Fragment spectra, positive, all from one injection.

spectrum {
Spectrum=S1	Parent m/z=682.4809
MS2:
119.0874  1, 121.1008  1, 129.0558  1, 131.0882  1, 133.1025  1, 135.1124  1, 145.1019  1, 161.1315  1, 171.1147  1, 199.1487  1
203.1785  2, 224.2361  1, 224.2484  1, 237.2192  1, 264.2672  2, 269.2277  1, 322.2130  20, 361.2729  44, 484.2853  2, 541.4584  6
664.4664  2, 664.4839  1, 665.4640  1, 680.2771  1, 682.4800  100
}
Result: Ion formula probably C38H69NO7P+. Eluted at 344 s.
Fragment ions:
  203.1785 C15H23+
  322.2130 C15H33NO4P+
  361.2729 C23H37O3+
  541.4584 C36H61O3+
  664.4664 C38H67NO6P+
  682.4800 C38H69NO7P+ precursor

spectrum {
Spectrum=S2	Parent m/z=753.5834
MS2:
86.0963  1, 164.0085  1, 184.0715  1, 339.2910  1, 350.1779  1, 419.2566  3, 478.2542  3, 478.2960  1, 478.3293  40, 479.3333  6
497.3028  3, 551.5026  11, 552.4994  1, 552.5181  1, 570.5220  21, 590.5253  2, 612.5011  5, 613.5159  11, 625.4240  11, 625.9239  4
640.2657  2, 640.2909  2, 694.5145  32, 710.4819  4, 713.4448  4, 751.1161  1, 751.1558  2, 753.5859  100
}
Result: Likely the lipid SM 36:1;O2 (C41H83N2O6P, [M+Na]+). This scan alone may not settle the call. (p = 0.79). Eluted at 397 s.
Fragment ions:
  419.2566 C21H40O6P+
  497.3028 C25H47NaO6P+
  694.5145 C38H74NNaO6P+
  753.5859 C41H83N2NaO6P+ precursor

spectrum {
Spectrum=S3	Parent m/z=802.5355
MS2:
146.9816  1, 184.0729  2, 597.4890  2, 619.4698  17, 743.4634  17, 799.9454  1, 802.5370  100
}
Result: Likely the lipid PC 36:5 (C44H78NO8P, [M+Na]+). (p = 0.86). Eluted at 346 s.
Fragment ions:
  146.9816 C2H5NaO4P+
  743.4634 C41H69NaO8P+
  802.5370 C44H78NNaO8P+ precursor

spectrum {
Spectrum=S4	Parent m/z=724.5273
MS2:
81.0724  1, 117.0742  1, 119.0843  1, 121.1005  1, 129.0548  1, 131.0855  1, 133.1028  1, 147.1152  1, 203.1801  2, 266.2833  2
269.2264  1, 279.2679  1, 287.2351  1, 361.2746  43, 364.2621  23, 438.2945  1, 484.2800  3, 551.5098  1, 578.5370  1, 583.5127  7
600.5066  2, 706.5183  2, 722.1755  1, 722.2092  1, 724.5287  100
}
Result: Tentatively the lipid PE O-36:5 (C41H74NO7P, [M+H]+). (p = 0.59). Eluted at 404 s.
Fragment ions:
  203.1801 C15H23+
  361.2746 C23H37O3+
  484.2800 C25H43NO6P+
  706.5183 C41H73NO6P+
  724.5287 C41H75NO7P+ precursor

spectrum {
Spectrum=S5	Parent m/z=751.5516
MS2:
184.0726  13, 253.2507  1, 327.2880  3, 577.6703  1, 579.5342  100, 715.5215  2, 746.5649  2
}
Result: Ion formula probably C40H80O10P+. Eluted at 383 s.
Fragment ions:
  184.0726 C9H12O4+•
  579.5342 C37H71O4+

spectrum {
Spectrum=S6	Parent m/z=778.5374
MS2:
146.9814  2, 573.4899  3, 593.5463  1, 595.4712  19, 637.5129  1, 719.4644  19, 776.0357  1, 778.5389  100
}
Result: Ion formula probably C42H78NNaO8P+. (p = 0.51). Eluted at 365 s.
Fragment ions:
  146.9814 C2H5NaO4P+
  719.4644 C39H69NaO8P+
  778.5389 C42H78NNaO8P+ precursor

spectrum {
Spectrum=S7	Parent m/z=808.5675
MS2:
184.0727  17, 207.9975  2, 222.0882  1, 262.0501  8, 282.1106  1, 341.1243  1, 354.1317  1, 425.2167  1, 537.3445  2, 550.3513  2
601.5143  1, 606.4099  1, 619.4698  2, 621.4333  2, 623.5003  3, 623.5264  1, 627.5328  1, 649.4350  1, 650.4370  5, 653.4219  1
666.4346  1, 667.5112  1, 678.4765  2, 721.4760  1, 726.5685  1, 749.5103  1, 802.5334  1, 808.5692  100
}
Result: Ion formula probably C42H83NO11P+. (p = 0.60). Eluted at 347 s.
Candidates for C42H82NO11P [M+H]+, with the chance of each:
  CCCCCCCCCCCCCCCC(=O)OCC(COP(=O)([O-])OCC[N+](C)(C)C)OC(=O)CCCCCCCC1OOC(CCCCCCCC)O1: 0.31
  CCCCCCCCCCCCCCCC(=O)OCC(COP(=O)(O)OCCN(C)CC)OC(=O)CCCCCCCC1OOC(CCCCCCCC)O1: 0.03
  something else: 0.66
Fragment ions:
  184.0727 C5H15NO4P+
  222.0882 C8H17NO4P+
  341.1243 C16H21O8+
  550.3513 C27H53NO8P+
  606.4099 C31H61NO8P+
  619.4698 C34H68O7P+
  627.5328 C41H71O4+
  650.4370 C33H65NO9P+
  666.4346 C33H65NO10P+
  808.5692 C42H83NO11P+ precursor

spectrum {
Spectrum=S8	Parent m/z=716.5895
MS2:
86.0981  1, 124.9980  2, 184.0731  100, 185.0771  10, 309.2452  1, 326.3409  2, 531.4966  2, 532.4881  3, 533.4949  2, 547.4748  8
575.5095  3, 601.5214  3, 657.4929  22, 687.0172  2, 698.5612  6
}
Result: Likely the lipid PC O-33:0 (C41H84NO7P, [M+H-H2O]+). (p = 0.80). Eluted at 346 s.
Fragment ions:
  184.0731 C5H15NO4P+

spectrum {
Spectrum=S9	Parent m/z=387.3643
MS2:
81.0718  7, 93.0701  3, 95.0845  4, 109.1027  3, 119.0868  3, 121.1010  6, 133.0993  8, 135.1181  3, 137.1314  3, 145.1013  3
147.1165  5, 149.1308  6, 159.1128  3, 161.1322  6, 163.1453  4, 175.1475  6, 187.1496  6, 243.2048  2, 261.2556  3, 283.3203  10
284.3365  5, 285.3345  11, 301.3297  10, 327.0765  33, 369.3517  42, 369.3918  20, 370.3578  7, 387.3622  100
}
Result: Neutral losses: H2O to 369.3517. Small ions: 161.1322 C12H17+, 147.1165 C11H15+, 145.1013 C11H13+, 121.1010 C9H13+, 93.0701 C7H9+. Eluted at 358 s.

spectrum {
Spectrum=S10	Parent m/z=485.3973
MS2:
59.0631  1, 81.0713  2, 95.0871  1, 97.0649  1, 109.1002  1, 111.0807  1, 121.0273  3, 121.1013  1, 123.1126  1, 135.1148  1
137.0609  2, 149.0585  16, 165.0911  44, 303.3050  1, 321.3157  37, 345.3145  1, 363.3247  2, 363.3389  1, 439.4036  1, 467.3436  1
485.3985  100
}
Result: Ion formula probably C32H53O3+. (p = 0.66). Eluted at 359 s.
Fragment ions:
  121.0273 C7H5O2+
  149.0585 C9H9O2+
  165.0911 C10H13O2+
  321.3157 C22H41O+
  363.3247 C24H43O2+
  485.3985 C32H53O3+ precursor

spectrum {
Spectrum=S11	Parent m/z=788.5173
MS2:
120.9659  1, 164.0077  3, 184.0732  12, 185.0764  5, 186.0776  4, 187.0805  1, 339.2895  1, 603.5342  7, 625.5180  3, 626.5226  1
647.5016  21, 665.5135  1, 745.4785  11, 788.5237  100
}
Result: Ion formula probably C43H76NNaO8P+. (p = 0.66). Eluted at 393 s.
Fragment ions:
  164.0077 C2H8NNaO4P+
  745.4785 C41H71NaO8P+
  788.5237 C43H76NNaO8P+ precursor

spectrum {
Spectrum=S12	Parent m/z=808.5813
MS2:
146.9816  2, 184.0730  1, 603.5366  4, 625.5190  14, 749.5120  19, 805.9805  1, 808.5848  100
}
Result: Ion formula probably C44H84NNaO8P+. Likely class: Glycerophospholipids. (p = 0.64). Eluted at 419 s.
Fragment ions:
  146.9816 C2H5NaO4P+
  749.5120 C41H75NaO8P+
  808.5848 C44H84NNaO8P+ precursor

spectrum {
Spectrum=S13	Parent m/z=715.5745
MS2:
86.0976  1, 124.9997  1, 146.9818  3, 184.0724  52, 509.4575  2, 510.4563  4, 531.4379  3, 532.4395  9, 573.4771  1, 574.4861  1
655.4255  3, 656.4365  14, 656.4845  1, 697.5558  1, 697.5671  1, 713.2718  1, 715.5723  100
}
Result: Likely the lipid SM 35:2;O2 (C40H79N2O6P, [M+H]+). (p = 0.83). Eluted at 340 s.
Fragment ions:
  184.0724 C5H15NO4P+
  715.5723 C40H80N2O6P+ precursor

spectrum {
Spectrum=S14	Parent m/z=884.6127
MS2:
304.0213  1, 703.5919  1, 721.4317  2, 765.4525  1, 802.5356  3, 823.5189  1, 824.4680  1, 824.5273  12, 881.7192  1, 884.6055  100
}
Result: Tentatively the lipid Hex2Cer 34:1;O2 (C46H87NO13, [M+Na]+). Another ion of the same compound would help confirm this. (p = 0.67). Eluted at 352 s.

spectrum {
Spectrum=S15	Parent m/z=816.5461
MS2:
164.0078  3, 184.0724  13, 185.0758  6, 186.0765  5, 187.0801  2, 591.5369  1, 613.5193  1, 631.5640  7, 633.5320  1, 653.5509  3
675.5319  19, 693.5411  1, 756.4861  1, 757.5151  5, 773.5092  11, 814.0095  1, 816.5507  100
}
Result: Ion formula probably C45H80NNaO8P+. Likely class: Glycerophospholipids. (p = 0.70). Eluted at 426 s.
Fragment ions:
  164.0078 C2H8NNaO4P+
  186.0765 C8H12NO4+
  773.5092 C43H75NaO8P+
  816.5507 C45H80NNaO8P+ precursor

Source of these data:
Organism: Homo sapiens
Dose: 200 uM
Method: QTOF positive mode
Strain: Huh7 Lok cell line
Genotype: GCKR P446L variant overexpression
Material: cells
Treatment: oleic acid
Time: 24 h
Medium: delipidated serum DMEM
Title: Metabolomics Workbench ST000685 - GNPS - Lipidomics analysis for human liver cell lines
